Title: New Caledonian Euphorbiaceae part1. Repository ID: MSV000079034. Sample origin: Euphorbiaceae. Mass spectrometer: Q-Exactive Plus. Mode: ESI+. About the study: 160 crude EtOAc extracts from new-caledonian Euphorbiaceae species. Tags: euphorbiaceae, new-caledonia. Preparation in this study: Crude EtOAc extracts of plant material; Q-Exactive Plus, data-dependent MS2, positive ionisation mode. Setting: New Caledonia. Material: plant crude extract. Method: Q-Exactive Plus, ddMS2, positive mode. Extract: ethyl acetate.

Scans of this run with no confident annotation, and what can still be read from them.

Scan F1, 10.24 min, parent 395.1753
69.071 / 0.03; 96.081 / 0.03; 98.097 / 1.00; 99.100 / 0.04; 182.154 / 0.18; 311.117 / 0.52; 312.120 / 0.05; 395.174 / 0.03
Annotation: Fragments with one fitting formula: 98.097 C6H12N+.

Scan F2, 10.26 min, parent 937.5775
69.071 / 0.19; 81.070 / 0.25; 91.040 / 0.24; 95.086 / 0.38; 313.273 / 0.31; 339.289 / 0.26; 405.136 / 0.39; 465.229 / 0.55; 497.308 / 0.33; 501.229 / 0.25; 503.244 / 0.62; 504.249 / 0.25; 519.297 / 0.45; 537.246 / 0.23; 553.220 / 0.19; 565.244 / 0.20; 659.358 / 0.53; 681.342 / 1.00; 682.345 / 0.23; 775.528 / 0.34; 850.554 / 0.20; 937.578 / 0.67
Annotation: Fragments with one fitting formula: 95.086 C7H11+, 91.040 C3H7O3+, 81.070 C6H9+, 69.071 C5H9+.

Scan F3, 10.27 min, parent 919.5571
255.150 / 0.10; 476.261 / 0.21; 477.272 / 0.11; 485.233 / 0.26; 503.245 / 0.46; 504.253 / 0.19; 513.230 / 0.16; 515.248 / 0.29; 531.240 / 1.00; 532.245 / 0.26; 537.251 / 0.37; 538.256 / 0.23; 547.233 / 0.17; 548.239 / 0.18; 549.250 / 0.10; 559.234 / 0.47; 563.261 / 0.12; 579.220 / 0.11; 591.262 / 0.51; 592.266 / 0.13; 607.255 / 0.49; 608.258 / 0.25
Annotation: Not annotated.

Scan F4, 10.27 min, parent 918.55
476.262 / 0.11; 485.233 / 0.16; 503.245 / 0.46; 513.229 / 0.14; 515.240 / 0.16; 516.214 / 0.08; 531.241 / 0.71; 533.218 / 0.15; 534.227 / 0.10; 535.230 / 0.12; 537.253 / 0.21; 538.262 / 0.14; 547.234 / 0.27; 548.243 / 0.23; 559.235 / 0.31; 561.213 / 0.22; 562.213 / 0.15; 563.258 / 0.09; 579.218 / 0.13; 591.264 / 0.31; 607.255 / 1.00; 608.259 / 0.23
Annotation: No annotation.

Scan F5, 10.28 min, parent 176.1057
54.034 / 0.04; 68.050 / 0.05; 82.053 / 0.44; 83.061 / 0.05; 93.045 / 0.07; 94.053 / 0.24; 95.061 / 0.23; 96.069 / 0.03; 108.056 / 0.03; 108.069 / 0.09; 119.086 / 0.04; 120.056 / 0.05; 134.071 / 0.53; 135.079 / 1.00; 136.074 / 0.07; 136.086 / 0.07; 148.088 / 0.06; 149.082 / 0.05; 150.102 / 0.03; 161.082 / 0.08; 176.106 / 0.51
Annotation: Fragments with one fitting formula: 161.082 C8H9N4+, 134.071 C7H8N3+, 68.050 C4H6N+.

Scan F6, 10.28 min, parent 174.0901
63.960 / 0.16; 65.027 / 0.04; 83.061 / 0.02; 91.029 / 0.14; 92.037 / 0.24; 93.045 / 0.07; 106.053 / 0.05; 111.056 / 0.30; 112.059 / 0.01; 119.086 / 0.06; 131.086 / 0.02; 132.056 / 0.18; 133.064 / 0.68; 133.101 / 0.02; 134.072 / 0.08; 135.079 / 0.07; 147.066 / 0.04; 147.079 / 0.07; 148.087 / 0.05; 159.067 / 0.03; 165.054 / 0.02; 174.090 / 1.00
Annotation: Fragments with one fitting formula: 132.056 C7H6N3+, 119.086 C9H11+.

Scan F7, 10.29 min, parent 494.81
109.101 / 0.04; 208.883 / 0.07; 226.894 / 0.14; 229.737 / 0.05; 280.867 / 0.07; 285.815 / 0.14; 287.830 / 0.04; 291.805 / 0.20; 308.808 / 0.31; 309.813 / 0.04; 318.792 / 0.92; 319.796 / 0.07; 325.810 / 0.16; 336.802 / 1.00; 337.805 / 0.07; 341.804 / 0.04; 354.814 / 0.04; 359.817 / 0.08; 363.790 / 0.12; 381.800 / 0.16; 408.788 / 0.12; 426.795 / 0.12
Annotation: Likely inorganic or metal-containing ion. Confidence 0.80.

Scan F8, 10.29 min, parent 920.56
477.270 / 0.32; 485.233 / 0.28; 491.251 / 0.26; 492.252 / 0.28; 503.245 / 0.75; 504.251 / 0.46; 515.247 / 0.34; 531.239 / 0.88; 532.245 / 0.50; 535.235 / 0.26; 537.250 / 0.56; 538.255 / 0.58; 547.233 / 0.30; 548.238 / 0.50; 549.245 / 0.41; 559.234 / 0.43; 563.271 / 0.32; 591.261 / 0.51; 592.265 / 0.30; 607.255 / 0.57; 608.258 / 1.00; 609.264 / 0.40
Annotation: No annotation.
